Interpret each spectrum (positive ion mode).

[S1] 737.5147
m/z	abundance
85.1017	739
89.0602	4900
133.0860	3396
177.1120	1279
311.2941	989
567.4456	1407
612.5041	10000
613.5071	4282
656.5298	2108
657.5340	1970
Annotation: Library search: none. Formula: undetermined. Fragments with one fitting formula: 133.0860 C6H13O3+, 89.0602 C4H9O2+, 85.1017 C6H13+. Often a marker: 133.0860 (polyethylene glycol unit), 89.0602 (polyethylene glycol unit); isomers are possible. It comes off at 361 s.

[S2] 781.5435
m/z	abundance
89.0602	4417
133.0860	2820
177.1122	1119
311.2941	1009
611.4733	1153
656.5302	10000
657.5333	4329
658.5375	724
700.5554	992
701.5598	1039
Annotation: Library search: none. Formula: undetermined. Fragments with one fitting formula: 133.0860 C6H13O3+, 89.0602 C4H9O2+. Often a marker: 133.0860 (polyethylene glycol unit), 89.0602 (polyethylene glycol unit); isomers are possible. It comes off at 362 s.

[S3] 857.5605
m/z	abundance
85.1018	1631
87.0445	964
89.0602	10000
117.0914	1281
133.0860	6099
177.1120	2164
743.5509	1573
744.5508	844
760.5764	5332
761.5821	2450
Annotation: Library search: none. Formula: undetermined. Fragments with one fitting formula: 133.0860 C6H13O3+, 117.0914 C6H13O2+, 89.0602 C4H9O2+, 87.0445 C4H7O2+, 85.1018 C6H13+. Often a marker: 133.0860 (polyethylene glycol unit), 89.0602 (polyethylene glycol unit); isomers are possible. It comes off at 366 s.

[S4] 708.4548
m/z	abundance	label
85.1017	1688	C6H13+
89.0602	10000	C4H9O2+
117.0912	781	C6H13O2+
133.0859	5928	C6H13O3+
177.1120	2267	C8H17O4+
285.2783	878	C18H37O2+
611.4723	2145	C32H67O10+ loss of H3NO3S
612.5010	2581
628.4988	1945
629.5023	848
Annotation: Ion C32H70NO13S+, likely [M+NH4]+ of C32H66O13S; structure open. Class: Organic sulfuric acids and derivatives. (p = 0.87). It comes off at 363 s.
Possible structures for C32H66O13S [M+NH4]+ (probability): CCCCCCCCCCCCCCOCCOCCOCCOCCOCCOCCOCCOCCOCCOS(=O)(=O)O: 0.50; something else: 0.50

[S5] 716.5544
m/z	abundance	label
85.1017	1637	C6H13+
87.0446	1034	C4H7O2+
89.0602	10000	C4H9O2+
117.0912	936	C6H13O2+
133.0860	6040	C6H13O3+
177.1121	2029	C8H17O4+
285.2789	732	C18H37O2+
589.4287	2261
590.4319	2303
591.4347	3301
Annotation: Tentatively CCCCCCCCCCCCCCOCCOCCOCCOCCOCCOCCOCCOCCOCCOCCOCCO or a related isomer (C36H74O12, [M+NH4]+). (p = 0.51). It comes off at 362 s.
Possible structures for C36H74O12 [M+NH4]+ (probability): CCCCCCCCCCCCCCOCCOCCOCCOCCOCCOCCOCCOCCOCCOCCOCCO: 0.38; something else: 0.62

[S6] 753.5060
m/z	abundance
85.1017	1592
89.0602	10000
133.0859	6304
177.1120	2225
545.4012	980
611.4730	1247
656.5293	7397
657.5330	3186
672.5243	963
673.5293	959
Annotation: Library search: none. Formula: undetermined. Fragments with one fitting formula: 89.0602 C4H9O2+, 85.1017 C6H13+. Often a marker: 89.0602 (polyethylene glycol unit); isomers are possible. It comes off at 363 s.

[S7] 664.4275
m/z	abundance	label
85.1018	1746	C6H13+
89.0602	10000	C4H9O2+
133.0860	6318	C6H13O3+
177.1122	2136	C8H17O4+
439.2033	2117
495.2654	3845
496.2675	2202
551.3297	1737
567.4453	3901	C30H63O9+ loss of H3NO3S
584.4722	2235
Annotation: Ion C30H66NO12S+, likely [M+NH4]+ of C30H62O12S; structure open. Class: Organic sulfuric acids and derivatives. (p = 0.88). It comes off at 369 s.
Possible structures for C30H62O12S [M+NH4]+ (probability): CCCCCCCCCCCCCCOCCOCCOCCOCCOCCOCCOCCOCCOS(=O)(=O)O: 0.50; something else: 0.50

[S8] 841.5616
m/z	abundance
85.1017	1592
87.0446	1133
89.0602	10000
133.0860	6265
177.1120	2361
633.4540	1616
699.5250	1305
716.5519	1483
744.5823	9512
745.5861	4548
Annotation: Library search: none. Formula: undetermined. Fragments with one fitting formula: 133.0860 C6H13O3+, 89.0602 C4H9O2+, 87.0446 C4H7O2+, 85.1017 C6H13+. Often a marker: 133.0860 (polyethylene glycol unit), 89.0602 (polyethylene glycol unit); isomers are possible. It comes off at 364 s.

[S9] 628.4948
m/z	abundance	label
81.0705	2812	C6H9+
85.1017	1912	C6H13+
89.0603	10000
95.0859	2074	C7H11+
107.0871	1648
109.1014	1743	C8H13+
133.0859	5347
183.1019	1678	C10H15O3+
427.3572	8506	C29H47O2+
428.3620	1664
Annotation: Ion formula probably C39H66NO5+. (p = 0.59). It comes off at 369 s.

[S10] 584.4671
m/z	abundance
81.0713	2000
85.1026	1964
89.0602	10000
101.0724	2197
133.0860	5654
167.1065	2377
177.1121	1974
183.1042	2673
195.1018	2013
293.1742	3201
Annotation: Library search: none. Formula: undetermined. Fragments with one fitting formula: 133.0860 C6H13O3+, 89.0602 C4H9O2+. Often a marker: 133.0860 (polyethylene glycol unit), 89.0602 (polyethylene glycol unit); isomers are possible. It comes off at 370 s.

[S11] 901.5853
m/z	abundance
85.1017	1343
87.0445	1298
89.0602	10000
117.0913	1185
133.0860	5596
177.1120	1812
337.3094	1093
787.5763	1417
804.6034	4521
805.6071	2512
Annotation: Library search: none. Formula: undetermined. Fragments with one fitting formula: 133.0860 C6H13O3+, 117.0913 C6H13O2+, 89.0602 C4H9O2+, 87.0445 C4H7O2+, 85.1017 C6H13+. Often a marker: 133.0860 (polyethylene glycol unit), 89.0602 (polyethylene glycol unit); isomers are possible. It comes off at 361 s.

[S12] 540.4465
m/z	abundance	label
85.1017	1749	C6H13+
87.0446	572	C4H7O2+
89.0602	10000
97.1016	521	C7H13+
117.0912	513	C6H13O2+
133.0860	5806
177.1120	1851
285.2783	621	C18H37O2+
327.2010	906	C14H31O8+
523.4200	1277	C28H59O8+ loss of NH3
Annotation: Tentatively CCCCCCCCCCCCCCOCCOCCOCCOCCOCCOCCOCCO or a related isomer (C28H58O8, [M+NH4]+). Class: Organooxygen compounds. (p = 0.53). It comes off at 362 s.
Possible structures for C28H58O8 [M+NH4]+ (probability): CCCCCCCCCCCCCCOCCOCCOCCOCCOCCOCCOCCO: 0.53; something else: 0.47

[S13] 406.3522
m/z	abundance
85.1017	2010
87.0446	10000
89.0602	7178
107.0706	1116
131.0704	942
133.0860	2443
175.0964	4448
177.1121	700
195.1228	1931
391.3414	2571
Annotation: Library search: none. Tentative formulas, best first: C22H48NO5+, score 0.90. Top candidate: [M+NH4]+ of C22H44O5. Assuming C22H48NO5+: assigned ions: 195.1228 C8H19O5+, 175.0964 C8H15O4+, 131.0704 C6H11O3+, 107.0706 C4H11O3+, 87.0446 C4H7O2+, 85.1017 C6H13+. It comes off at 361 s.

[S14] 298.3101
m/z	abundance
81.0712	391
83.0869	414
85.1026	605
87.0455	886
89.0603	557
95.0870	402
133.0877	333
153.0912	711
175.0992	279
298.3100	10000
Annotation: The ion is C19H40NO+. It comes off at 369 s.

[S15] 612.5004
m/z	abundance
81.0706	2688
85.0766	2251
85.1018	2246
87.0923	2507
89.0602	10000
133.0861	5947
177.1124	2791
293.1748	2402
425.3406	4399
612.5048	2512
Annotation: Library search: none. Formula: undetermined. Fragments with one fitting formula: 133.0861 C6H13O3+, 89.0602 C4H9O2+, 87.0923 C4H11N2+, 85.1018 C6H13+, 85.0766 C4H9N2+, 81.0706 C6H9+. Often a marker: 133.0861 (polyethylene glycol unit), 89.0602 (polyethylene glycol unit); isomers are possible. It comes off at 366 s.

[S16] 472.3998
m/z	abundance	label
76.0763	652	C3H10NO+
86.0606	611	C4H8NO+
95.0496	1340	C6H7O+
188.1280	10000	C9H18NO3+
189.1315	1232
206.1386	1681	C9H20NO4+
249.0672	612
305.1299	1451
361.1925	2808
417.2545	1096
Annotation: Ion formula probably C27H54NO5+. (p = 0.83). It comes off at 365 s.

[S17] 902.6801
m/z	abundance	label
81.0704	961	C6H9+
83.0862	1359	C6H11+
87.0446	1515	C4H7O2+
89.0602	10000	C4H9O2+
95.0860	858	C7H11+
97.1016	1815	C7H13+
111.1172	822	C8H15+
117.0911	1047	C6H13O2+
133.0860	5991	C6H13O3+
177.1121	1946	C8H17O4+
Annotation: Ion C46H96NO15+, likely [M+NH4]+ of C46H92O15; structure open. (p = 0.76). It comes off at 359 s.
Possible structures for C46H92O15 [M+NH4]+ (probability): CCCCCCCCC=CCCCCCCCCOCCOCCOCCOCCOCCOCCOCCOCCOCCOCCOCCOCCOCCOCCO (in silico): 0.07; CCCCCCCCCCCCCCCCCCCC(=O)OCCOCCOCCOCCOCCOCCOCCOCCOCCOCCOCCOCCOCCO: 0.06; something else: 0.87

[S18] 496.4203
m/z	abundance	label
85.1017	1805	C6H13+
87.0446	645	C4H7O2+
89.0602	10000
97.1016	476	C7H13+
133.0860	5122
177.1120	1647
283.1749	1278	C12H27O7+
285.2785	612
479.3938	1597	C26H55O7+ loss of NH3
480.3971	581
Annotation: Tentatively 3,6,9,12,15,18-Hexaoxadotriacontan-1-ol, CCCCCCCCCCCCCCOCCOCCOCCOCCOCCOCCO or a related isomer (C26H54O7, [M+NH4]+). Class: Organooxygen compounds. (p = 0.59). It comes off at 362 s.
Possible structures for C26H54O7 [M+NH4]+ (probability): 3,6,9,12,15,18-Hexaoxadotriacontan-1-ol, CCCCCCCCCCCCCCOCCOCCOCCOCCOCCOCCO: 0.59; something else: 0.41

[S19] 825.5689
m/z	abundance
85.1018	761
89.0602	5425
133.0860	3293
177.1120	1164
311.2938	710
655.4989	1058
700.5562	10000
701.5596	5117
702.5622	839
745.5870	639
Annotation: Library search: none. Formula: undetermined. Fragments with one fitting formula: 133.0860 C6H13O3+, 89.0602 C4H9O2+, 85.1018 C6H13+. Often a marker: 133.0860 (polyethylene glycol unit), 89.0602 (polyethylene glycol unit); isomers are possible. It comes off at 362 s.

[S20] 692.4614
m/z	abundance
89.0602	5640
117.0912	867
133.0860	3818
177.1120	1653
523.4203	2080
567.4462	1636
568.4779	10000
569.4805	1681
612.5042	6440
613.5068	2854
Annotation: Ion formula probably C35H66NO12+. This spectrum alone may not be enough to confirm it. It comes off at 365 s.

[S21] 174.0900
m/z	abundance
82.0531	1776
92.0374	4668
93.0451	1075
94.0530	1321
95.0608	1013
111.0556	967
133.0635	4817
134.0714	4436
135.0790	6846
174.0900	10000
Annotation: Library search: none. Formula: undetermined. Fragments with one fitting formula: 134.0714 C7H8N3+, 95.0608 C5H7N2+. It comes off at 361 s.

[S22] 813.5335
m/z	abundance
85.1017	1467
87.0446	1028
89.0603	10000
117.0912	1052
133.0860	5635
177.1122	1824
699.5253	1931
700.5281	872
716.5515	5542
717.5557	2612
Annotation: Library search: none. Formula: undetermined. Fragments with one fitting formula: 133.0860 C6H13O3+, 117.0912 C6H13O2+, 89.0603 C4H9O2+, 87.0446 C4H7O2+, 85.1017 C6H13+. Often a marker: 133.0860 (polyethylene glycol unit), 89.0603 (polyethylene glycol unit); isomers are possible. It comes off at 364 s.

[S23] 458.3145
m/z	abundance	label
85.1017	1455	C6H13+
89.0602	10000	C4H9O2+
90.0636	438
97.1017	349
107.0705	621	C4H11O3+
133.0859	3291	C6H13O3+
151.0964	9883	C6H15O4+
152.0998	661
361.3308	6436	C21H45O4+ loss of H3NO3S
362.3340	2017
Annotation: [M+NH4]+ of C21H44O7S; probably 2-[2-(2-pentadecoxyethoxy)ethoxy]ethyl hydrogen sulfate, CCCCCCCCCCCCCCCOCCOCCOCCOS(=O)(=O)O or a near isomer. Class: Organic sulfuric acids and derivatives. (p = 0.71). It comes off at 371 s.
Possible structures for C21H44O7S [M+NH4]+ (probability): 2-[2-(2-pentadecoxyethoxy)ethoxy]ethyl hydrogen sulfate, CCCCCCCCCCCCCCCOCCOCCOCCOS(=O)(=O)O: 0.71; something else: 0.29

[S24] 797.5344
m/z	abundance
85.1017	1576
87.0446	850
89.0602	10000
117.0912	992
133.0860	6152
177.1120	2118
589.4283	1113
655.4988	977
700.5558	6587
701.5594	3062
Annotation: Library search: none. Formula: undetermined. Fragments with one fitting formula: 133.0860 C6H13O3+, 117.0912 C6H13O2+, 89.0602 C4H9O2+, 87.0446 C4H7O2+, 85.1017 C6H13+. Often a marker: 133.0860 (polyethylene glycol unit), 89.0602 (polyethylene glycol unit); isomers are possible. It comes off at 364 s.

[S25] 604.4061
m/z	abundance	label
85.0766	1949
85.1018	981	C6H13+
89.0602	5337	C4H9O2+
133.0859	3982	C6H13O3+
177.1122	1649	C8H17O4+
283.1748	1558	C12H27O7+
479.3937	5957	C26H55O7+ loss of C2H7NO3S
480.4146	1803
524.4519	10000
525.4552	3835
Annotation: Ion formula probably C28H62NO10S+. This spectrum alone may not be enough to confirm it. (p = 0.55). It comes off at 363 s.
Possible structures for C28H58O10S [M+NH4]+ (probability): CCCCCCCCCCCCCCCCOCCOCCOCCOCCOCCOCCOS(=O)(=O)O: 0.36; something else: 0.64

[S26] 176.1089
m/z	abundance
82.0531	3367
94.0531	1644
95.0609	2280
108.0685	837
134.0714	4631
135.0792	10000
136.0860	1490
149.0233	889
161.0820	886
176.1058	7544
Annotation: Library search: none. Formula: undetermined. It comes off at 366 s.

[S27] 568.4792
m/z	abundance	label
81.0705	1627	C6H9+
85.1026	2379
89.0602	10000
95.0870	1547
133.0860	6558
137.0961	1982	C9H13O+
177.1123	2849
327.2018	1366	C14H31O8+
523.4207	2242	C28H59O8+ loss of C2H7N
568.4800	4004	C30H66NO8+ precursor
Annotation: Ion formula probably C30H66NO8+. (p = 0.54). It comes off at 365 s.
Possible structures for C30H62O8 [M+NH4]+ (probability): CCCCCCCCCCCCCCCCOCCOCCOCCOCCOCCOCCOCCO: 0.29; something else: 0.71

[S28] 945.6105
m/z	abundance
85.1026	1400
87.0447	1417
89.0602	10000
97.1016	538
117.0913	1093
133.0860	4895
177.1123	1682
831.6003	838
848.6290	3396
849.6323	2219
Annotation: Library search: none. Formula: undetermined. Fragments with one fitting formula: 133.0860 C6H13O3+, 117.0913 C6H13O2+, 97.1016 C7H13+, 89.0602 C4H9O2+, 87.0447 C4H7O2+. Often a marker: 133.0860 (polyethylene glycol unit), 89.0602 (polyethylene glycol unit); isomers are possible. It comes off at 363 s.

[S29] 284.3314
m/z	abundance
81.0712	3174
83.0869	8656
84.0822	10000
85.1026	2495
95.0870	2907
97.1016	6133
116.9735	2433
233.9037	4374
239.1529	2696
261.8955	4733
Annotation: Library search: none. Formula: undetermined. It comes off at 368 s.

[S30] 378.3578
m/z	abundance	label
85.1017	1559	C6H13+
89.0602	10000
90.0645	568
107.0718	563
133.0859	2788
151.0964	7358	C6H15O4+
152.1018	496
337.2844	1115
361.3311	1522	C21H45O4+ loss of NH3
362.3347	569
Annotation: Tentatively 2-[2-(2-pentadecoxyethoxy)ethoxy]ethanol, CCCCCCCCCCCCCCCOCCOCCOCCO or a related isomer (C21H44O4, [M+NH4]+). Class: Organooxygen compounds. (p = 0.65). It comes off at 371 s.
Possible structures for C21H44O4 [M+NH4]+ (probability): 2-[2-(2-pentadecoxyethoxy)ethoxy]ethanol, CCCCCCCCCCCCCCCOCCOCCOCCO: 0.65; something else: 0.35

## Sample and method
Listed for the study as a whole: Homo sapiens, environmental samples
MS platform: Orbitrap (Q-Exactive)
Study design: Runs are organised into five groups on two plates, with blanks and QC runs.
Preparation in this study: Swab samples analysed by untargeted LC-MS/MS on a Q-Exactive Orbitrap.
Sample metadata: material: swab
